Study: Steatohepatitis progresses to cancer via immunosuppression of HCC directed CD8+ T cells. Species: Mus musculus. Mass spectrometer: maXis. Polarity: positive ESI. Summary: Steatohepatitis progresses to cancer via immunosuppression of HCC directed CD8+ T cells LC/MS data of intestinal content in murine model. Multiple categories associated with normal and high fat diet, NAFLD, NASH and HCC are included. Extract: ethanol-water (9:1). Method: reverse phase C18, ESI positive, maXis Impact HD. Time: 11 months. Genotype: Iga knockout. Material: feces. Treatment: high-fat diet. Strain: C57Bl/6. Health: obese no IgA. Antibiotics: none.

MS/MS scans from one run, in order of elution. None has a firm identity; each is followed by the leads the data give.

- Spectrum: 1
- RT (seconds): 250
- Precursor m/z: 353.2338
MZ=83.046|INT=0.059
MZ=93.070|INT=0.055 [C7H9+]
MZ=95.086|INT=0.048 [C7H11+]
MZ=101.059|INT=0.207 [C5H9O2+]
MZ=105.071|INT=0.069 [C8H9+]
MZ=111.044|INT=0.375 [C6H7O2+]
MZ=117.069|INT=0.047 [C9H9+]
MZ=119.084|INT=0.063
MZ=120.089|INT=0.050
MZ=121.067|INT=0.087
MZ=129.054|INT=0.250 [C6H9O3+]
MZ=131.085|INT=0.067 [C10H11+]
MZ=133.101|INT=0.049 [C10H13+]
MZ=141.071|INT=0.070 [C11H9+]
MZ=143.085|INT=0.092 [C11H11+]
MZ=147.071|INT=0.066
MZ=147.119|INT=0.077
MZ=157.104|INT=0.178
MZ=158.105|INT=0.061
MZ=163.078|INT=0.061
MZ=169.102|INT=0.048 [C13H13+]
MZ=173.134|INT=0.102 [C13H17+]
MZ=175.113|INT=0.050 [C12H15O+]
MZ=181.087|INT=0.172 [C10H13O3+]
MZ=185.093|INT=0.049
MZ=189.163|INT=0.159 [C14H21+]
MZ=191.139|INT=0.052
MZ=207.175|INT=0.052 [C14H23O+]
MZ=235.132|INT=0.045 [C14H19O3+]
MZ=289.211|INT=0.049
MZ=317.216|INT=0.413
MZ=318.216|INT=0.123
MZ=333.202|INT=0.060
MZ=335.224|INT=0.398 [C20H31O4+ (H2O lost)]
MZ=351.218|INT=0.073
MZ=353.233|INT=1.000 [C20H33O5+ (precursor)]
END
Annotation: Composition C20H33O5+; not identified further. (p = 1.00).
Candidates, with the chance of each: 6-keto-PGF1a, CCCCCC(O)C=CC1C(O)CC(O)C1CC(=O)CCCCC(=O)O as [M+H-H2O]+ (0.30) | PGI2, CCCCCC(O)C=CC1C(O)CC2OC(=CCCCC(=O)O)CC21 as [M+H]+ (0.14) | other (0.56)

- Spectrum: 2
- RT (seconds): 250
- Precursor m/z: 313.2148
MZ=83.085|INT=0.184 [C6H11+]
MZ=86.097|INT=0.140 [C5H12N+]
MZ=116.070|INT=1.000 [C5H10NO2+]
MZ=117.074|INT=0.175
MZ=135.116|INT=0.166 [C10H15+]
MZ=147.059|INT=0.067
MZ=154.123|INT=0.162 [C9H16NO+]
MZ=170.150|INT=0.080
MZ=181.160|INT=0.060 [C12H21O+]
MZ=182.114|INT=0.186
MZ=183.116|INT=0.149 [C14H15+]
MZ=189.050|INT=0.060
MZ=190.065|INT=0.078
MZ=198.145|INT=0.310
MZ=203.108|INT=0.060 [C13H15O2+]
MZ=205.078|INT=0.071
MZ=209.136|INT=0.115
MZ=222.057|INT=0.060
MZ=229.162|INT=0.075
MZ=229.210|INT=0.062
MZ=232.139|INT=0.064
MZ=235.116|INT=0.060
MZ=237.112|INT=0.082
MZ=250.145|INT=0.091 [C14H20NO3+ (C2H9NO lost)]
MZ=259.145|INT=0.093
MZ=261.144|INT=0.071
MZ=267.146|INT=0.091
MZ=275.164|INT=0.069
MZ=275.195|INT=0.111 [C13H27N2O4+ (C3H2 lost)]
MZ=277.220|INT=0.091
MZ=280.103|INT=0.073
MZ=283.136|INT=0.062
MZ=293.223|INT=0.080
MZ=297.183|INT=0.126 [C15H25N2O4+ (CH4 lost)]
MZ=304.676|INT=0.064
MZ=311.227|INT=0.062
END
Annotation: C16H29N2O4+; most likely C16H28N2O4 as [M+H]+. No structure assigned. A better scan would help confirm this. (p = 0.81)

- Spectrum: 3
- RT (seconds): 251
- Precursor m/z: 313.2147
MZ=86.093|INT=0.117
MZ=91.059|INT=0.049
MZ=93.068|INT=0.038
MZ=115.050|INT=0.035
MZ=116.071|INT=1.000 [C5H10NO2+]
MZ=117.074|INT=0.056
MZ=119.085|INT=0.039
MZ=134.096|INT=0.041 [C9H12N+]
MZ=135.116|INT=0.091 [C10H15+]
MZ=138.953|INT=0.044
MZ=145.097|INT=0.043 [C6H13N2O2+]
MZ=151.079|INT=0.037
MZ=154.123|INT=0.085 [C9H16NO+]
MZ=170.064|INT=0.035
MZ=170.158|INT=0.088
MZ=173.135|INT=0.056
MZ=179.114|INT=0.035
MZ=182.115|INT=0.164
MZ=183.124|INT=0.088
MZ=187.110|INT=0.039
MZ=195.121|INT=0.041
MZ=198.147|INT=0.220
MZ=199.119|INT=0.041
MZ=200.155|INT=0.035
MZ=206.128|INT=0.035
MZ=216.090|INT=0.039
MZ=230.182|INT=0.036
MZ=232.154|INT=0.051 [C11H22NO4+ (C5H7N lost)]
MZ=237.157|INT=0.038
MZ=248.261|INT=0.036
MZ=277.142|INT=0.044
MZ=277.178|INT=0.045
MZ=277.219|INT=0.099
MZ=295.226|INT=0.074
MZ=296.193|INT=0.035
MZ=303.148|INT=0.045
END
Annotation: Ion formula probably C16H29N2O4+. A better scan would help confirm this. (p = 0.72)

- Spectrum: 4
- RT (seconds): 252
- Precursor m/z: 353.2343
MZ=83.049|INT=0.062 [C5H7O+]
MZ=91.054|INT=0.040 [C7H7+]
MZ=99.080|INT=0.061 [C6H11O+]
MZ=101.060|INT=0.249 [C5H9O2+]
MZ=107.085|INT=0.033 [C8H11+]
MZ=111.044|INT=0.278 [C6H7O2+]
MZ=114.065|INT=0.029
MZ=117.070|INT=0.048 [C9H9+]
MZ=119.086|INT=0.115 [C9H11+]
MZ=129.054|INT=0.198 [C6H9O3+]
MZ=131.084|INT=0.030 [C10H11+]
MZ=133.102|INT=0.063 [C10H13+]
MZ=141.071|INT=0.041 [C11H9+]
MZ=145.103|INT=0.033
MZ=147.066|INT=0.031 [C6H11O4+]
MZ=147.117|INT=0.034 [C11H15+]
MZ=149.134|INT=0.030 [C11H17+]
MZ=157.101|INT=0.081 [C12H13+]
MZ=163.076|INT=0.037 [C10H11O2+]
MZ=173.132|INT=0.064 [C13H17+]
MZ=181.089|INT=0.103
MZ=185.099|INT=0.067
MZ=189.165|INT=0.139 [C14H21+]
MZ=191.146|INT=0.072
MZ=193.091|INT=0.042
MZ=203.110|INT=0.039
MZ=207.174|INT=0.055 [C14H23O+]
MZ=215.143|INT=0.040
MZ=233.151|INT=0.050
MZ=271.202|INT=0.030
MZ=299.204|INT=0.134 [C20H27O2+ (3 H2O lost)]
MZ=317.212|INT=0.311 [C20H29O3+ (2 H2O lost)]
MZ=318.218|INT=0.057
MZ=335.223|INT=0.253 [C20H31O4+ (H2O lost)]
MZ=336.231|INT=0.108
MZ=353.235|INT=1.000 [C20H33O5+ (precursor)]
END
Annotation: Ion formula probably C20H33O5+. A better scan would help confirm this. (p = 0.80)

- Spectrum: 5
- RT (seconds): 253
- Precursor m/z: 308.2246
MZ=99.078|INT=0.010
MZ=119.087|INT=0.012 [C9H11+]
MZ=122.060|INT=0.028 [C7H8NO+]
MZ=131.083|INT=0.023
MZ=136.076|INT=0.024 [C8H10NO+]
MZ=137.066|INT=0.011
MZ=147.117|INT=0.009 [C11H15+]
MZ=149.092|INT=0.009
MZ=170.071|INT=0.012
MZ=178.125|INT=0.027
MZ=179.133|INT=0.021
MZ=192.140|INT=0.049 [C12H18NO+]
MZ=196.090|INT=0.013
MZ=208.095|INT=0.014 [C11H14NO3+]
MZ=209.098|INT=0.009
MZ=215.074|INT=0.009
MZ=215.109|INT=0.014
MZ=226.086|INT=0.012
MZ=234.203|INT=0.011
MZ=251.156|INT=0.015
MZ=260.199|INT=0.011 [C17H26NO+ (CH4O2 lost)]
MZ=262.214|INT=0.062 [C17H28NO+ (CH2O2 lost)]
MZ=263.206|INT=0.010
MZ=263.238|INT=0.011
MZ=267.090|INT=0.009
MZ=271.177|INT=0.010
MZ=273.184|INT=0.014 [C18H25O2+ (H2O + NH3 lost)]
MZ=275.197|INT=0.016
MZ=290.179|INT=0.016
MZ=290.213|INT=0.208 [C18H28NO2+ (H2O lost)]
MZ=291.215|INT=0.010
MZ=293.150|INT=0.013
MZ=297.162|INT=0.020
MZ=306.209|INT=0.013
MZ=306.245|INT=0.010
MZ=308.224|INT=1.000 [C18H30NO3+ (precursor)]
END
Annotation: C18H30NO3+; most likely C18H29NO3 as [M+H]+. No structure assigned. (p = 0.81).
Candidates for C18H29NO3 [M+H]+, with the chance of each: O=C(O)CC1(CN2CC3(CCCCC3)CC2=O)CCCCC1 (0.30) | other (0.70)

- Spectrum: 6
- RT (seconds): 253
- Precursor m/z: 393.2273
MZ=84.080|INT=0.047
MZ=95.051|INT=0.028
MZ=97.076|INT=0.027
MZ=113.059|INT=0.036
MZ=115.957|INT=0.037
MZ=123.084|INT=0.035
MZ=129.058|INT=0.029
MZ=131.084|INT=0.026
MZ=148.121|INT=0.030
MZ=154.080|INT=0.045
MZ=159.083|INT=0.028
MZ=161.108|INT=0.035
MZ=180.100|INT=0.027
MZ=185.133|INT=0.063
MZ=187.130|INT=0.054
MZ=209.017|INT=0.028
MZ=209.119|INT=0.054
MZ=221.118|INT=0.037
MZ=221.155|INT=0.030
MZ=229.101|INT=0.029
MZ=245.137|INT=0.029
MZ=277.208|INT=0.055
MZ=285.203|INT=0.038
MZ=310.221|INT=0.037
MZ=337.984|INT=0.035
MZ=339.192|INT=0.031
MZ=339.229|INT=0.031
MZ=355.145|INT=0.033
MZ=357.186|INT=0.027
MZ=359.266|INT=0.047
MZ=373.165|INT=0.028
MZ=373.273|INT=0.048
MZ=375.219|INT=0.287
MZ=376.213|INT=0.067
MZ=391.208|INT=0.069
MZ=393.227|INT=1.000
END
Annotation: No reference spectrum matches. No confident formula. Neutral losses: 3 H2O to 339.192. Small ions: 95.051 C6H7O+, 84.080 C5H10N+.

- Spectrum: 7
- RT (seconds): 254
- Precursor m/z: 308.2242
MZ=79.052|INT=0.012
MZ=117.091|INT=0.013 [C6H13O2+]
MZ=121.105|INT=0.012
MZ=122.062|INT=0.013
MZ=123.068|INT=0.016
MZ=123.116|INT=0.021 [C9H15+]
MZ=130.084|INT=0.012
MZ=135.084|INT=0.012
MZ=136.075|INT=0.044 [C8H10NO+]
MZ=145.092|INT=0.013
MZ=148.071|INT=0.016
MZ=149.136|INT=0.018
MZ=169.121|INT=0.011 [C10H17O2+]
MZ=178.122|INT=0.017 [C11H16NO+]
MZ=179.133|INT=0.045
MZ=192.138|INT=0.014 [C12H18NO+]
MZ=195.093|INT=0.030
MZ=198.792|INT=0.011
MZ=202.113|INT=0.013
MZ=205.108|INT=0.016
MZ=229.067|INT=0.013
MZ=235.145|INT=0.018
MZ=244.100|INT=0.014
MZ=246.146|INT=0.019
MZ=247.244|INT=0.015
MZ=248.195|INT=0.011
MZ=250.122|INT=0.015
MZ=262.219|INT=0.058 [C17H28NO+ (CH2O2 lost)]
MZ=263.230|INT=0.024
MZ=265.179|INT=0.011 [C16H25O3+ (C2H5N lost)]
MZ=275.198|INT=0.011
MZ=284.772|INT=0.014
MZ=289.240|INT=0.014
MZ=290.213|INT=0.215 [C18H28NO2+ (H2O lost)]
MZ=291.218|INT=0.037
MZ=308.225|INT=1.000 [C18H30NO3+ (precursor)]
END
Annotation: C18H30NO3+; most likely C18H29NO3 as [M+H]+. No structure assigned. (p = 0.75).
Candidates for C18H29NO3 [M+H]+, with the chance of each: O=C(O)CC1(CN2CC3(CCCCC3)CC2=O)CCCCC1 (0.21) | 1-hydroxy-12-(5-hydroxy-6-methylpyridin-2-yl)dodecan-6-one, Cc1nc(CCCCCCC(=O)CCCCCO)ccc1O (0.04) | other (0.75)

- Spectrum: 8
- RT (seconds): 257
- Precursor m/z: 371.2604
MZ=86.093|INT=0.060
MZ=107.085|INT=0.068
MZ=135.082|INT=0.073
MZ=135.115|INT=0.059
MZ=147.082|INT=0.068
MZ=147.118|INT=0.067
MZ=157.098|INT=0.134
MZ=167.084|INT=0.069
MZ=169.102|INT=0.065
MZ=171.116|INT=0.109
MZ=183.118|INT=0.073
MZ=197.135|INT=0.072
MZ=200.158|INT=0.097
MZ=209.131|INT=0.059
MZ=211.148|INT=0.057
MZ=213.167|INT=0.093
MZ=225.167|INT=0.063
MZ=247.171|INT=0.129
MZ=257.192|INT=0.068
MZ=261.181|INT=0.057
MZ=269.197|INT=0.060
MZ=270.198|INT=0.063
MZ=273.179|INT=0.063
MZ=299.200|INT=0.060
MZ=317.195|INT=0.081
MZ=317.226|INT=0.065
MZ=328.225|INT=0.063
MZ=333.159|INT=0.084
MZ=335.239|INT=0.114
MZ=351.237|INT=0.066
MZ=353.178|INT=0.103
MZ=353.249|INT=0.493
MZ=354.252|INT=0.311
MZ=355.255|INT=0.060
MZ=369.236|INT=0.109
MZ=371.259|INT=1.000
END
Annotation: Composition C24H35O3+; not identified further.
